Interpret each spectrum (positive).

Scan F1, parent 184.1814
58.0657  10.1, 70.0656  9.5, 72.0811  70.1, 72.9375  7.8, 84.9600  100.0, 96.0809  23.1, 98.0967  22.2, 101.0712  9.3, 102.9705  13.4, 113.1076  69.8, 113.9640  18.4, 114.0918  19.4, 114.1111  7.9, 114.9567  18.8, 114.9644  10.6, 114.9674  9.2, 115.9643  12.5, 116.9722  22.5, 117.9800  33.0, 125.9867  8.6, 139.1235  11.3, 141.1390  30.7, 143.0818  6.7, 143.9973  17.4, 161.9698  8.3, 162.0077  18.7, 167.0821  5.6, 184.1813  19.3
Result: Ion formula C10H22N3+; adduct and structure open. This ion alone may not settle the call. Much of the strong signal is not assigned to this ion. RT 4.6 min.

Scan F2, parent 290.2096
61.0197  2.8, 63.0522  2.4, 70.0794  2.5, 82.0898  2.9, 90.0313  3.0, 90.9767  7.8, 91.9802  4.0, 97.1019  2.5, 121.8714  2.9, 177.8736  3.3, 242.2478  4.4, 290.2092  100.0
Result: Ion formula C16H29NNaO2+; adduct and structure open. This ion alone may not settle the call. RT 4.6 min.

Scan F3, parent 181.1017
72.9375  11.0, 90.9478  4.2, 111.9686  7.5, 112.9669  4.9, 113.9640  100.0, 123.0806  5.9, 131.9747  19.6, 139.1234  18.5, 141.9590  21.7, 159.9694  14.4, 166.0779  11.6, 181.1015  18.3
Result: Ion formula C14H13+; adduct and structure open. A better scan would help confirm this. Much of the strong signal is not assigned to this ion. RT 4.6 min.

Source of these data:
Sample origin: Homo sapiens
Mass spectrometer: Q Exactive
Sample: material: serum
Dataset: U19 T1000 Serum Untargeted Metabolomics
